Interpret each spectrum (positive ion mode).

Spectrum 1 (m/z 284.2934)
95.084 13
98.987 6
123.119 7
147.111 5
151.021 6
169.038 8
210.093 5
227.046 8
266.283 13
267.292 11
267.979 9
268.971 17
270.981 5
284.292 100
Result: Tentative composition C18H38NO+. It comes off at 365 s.

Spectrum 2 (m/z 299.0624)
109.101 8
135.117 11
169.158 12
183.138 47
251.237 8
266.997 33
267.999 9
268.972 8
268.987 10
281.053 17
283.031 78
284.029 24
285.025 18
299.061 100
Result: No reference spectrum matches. Formula: undetermined. Precursor loses H2O to 281.053. It comes off at 389 s.

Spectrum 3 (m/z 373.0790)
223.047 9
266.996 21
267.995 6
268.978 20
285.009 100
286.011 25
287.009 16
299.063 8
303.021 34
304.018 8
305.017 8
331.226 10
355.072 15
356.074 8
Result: Likely siloxane background ion. It comes off at 428 s.

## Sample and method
Source given for the study: animalia
MS platform: maXis
Preparation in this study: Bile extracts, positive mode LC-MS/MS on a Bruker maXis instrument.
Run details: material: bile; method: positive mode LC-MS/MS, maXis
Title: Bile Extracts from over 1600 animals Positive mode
